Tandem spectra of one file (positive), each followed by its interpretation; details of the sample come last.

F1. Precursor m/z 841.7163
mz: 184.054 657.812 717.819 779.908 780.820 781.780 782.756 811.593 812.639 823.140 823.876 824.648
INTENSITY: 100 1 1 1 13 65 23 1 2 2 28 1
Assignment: Tentative composition C49H98N2O6P+. This scan alone may not settle the call. It comes off at 24.4 min.

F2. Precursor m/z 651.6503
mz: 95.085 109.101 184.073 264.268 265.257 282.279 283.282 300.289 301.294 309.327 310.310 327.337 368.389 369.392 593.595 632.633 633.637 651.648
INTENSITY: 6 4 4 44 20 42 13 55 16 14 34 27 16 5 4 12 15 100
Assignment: Likely inorganic or metal-containing ion. This scan alone may not settle the call. It comes off at 24.0 min.

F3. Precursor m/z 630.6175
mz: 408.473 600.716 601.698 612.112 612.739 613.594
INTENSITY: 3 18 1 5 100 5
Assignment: The ion is C42H80NO2+. This scan alone may not settle the call. Some main peaks are unassigned, so the spectrum may be mixed. It comes off at 24.4 min.

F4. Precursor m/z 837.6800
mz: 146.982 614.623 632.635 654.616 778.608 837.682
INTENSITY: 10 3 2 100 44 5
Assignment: Likely the lipid SM 42:1;O2 (C47H95N2O6P, [M+Na]+). It comes off at 24.4 min.
Annotated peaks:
m/z 146.982 C2H5NaO4P+
m/z 778.608 C44H86NNaO6P+
m/z 837.682 precursor

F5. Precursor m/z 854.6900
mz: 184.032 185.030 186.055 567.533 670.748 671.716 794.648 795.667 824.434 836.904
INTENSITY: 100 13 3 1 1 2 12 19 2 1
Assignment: A weak lead: PC O-42:4, C50H94NO7P, [M+H]+. What was isolated is the M+2 isotope of that ion. It comes off at 24.0 min.

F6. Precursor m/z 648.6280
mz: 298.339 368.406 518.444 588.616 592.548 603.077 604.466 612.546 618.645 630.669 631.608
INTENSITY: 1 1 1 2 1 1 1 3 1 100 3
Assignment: The ion is C42H82NO3+. This scan alone may not settle the call. Some main peaks are unassigned, so the spectrum may be mixed. It comes off at 24.5 min.

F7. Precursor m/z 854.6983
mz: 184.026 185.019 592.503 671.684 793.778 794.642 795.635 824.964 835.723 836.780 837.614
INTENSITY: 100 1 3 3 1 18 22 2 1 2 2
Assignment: Tentative composition C50H97NO7P+. This scan alone may not settle the call. Some main peaks are unassigned, so the spectrum may be mixed. It comes off at 24.1 min.

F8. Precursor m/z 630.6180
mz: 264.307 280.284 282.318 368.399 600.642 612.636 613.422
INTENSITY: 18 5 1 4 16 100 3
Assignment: The ion is C42H80NO2+. This scan alone may not settle the call. Some main peaks are unassigned, so the spectrum may be mixed. It comes off at 24.6 min.

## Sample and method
Species: Homo sapiens
Instrument: LTQ Velos ETD
Preparation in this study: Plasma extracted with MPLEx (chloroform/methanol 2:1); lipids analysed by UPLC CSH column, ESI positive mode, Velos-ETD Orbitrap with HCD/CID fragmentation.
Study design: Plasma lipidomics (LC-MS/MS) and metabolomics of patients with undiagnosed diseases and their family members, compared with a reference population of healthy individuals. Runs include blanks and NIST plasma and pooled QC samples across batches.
Material: blood plasma
Method: LC-MS/MS lipidomics, positive mode
Project: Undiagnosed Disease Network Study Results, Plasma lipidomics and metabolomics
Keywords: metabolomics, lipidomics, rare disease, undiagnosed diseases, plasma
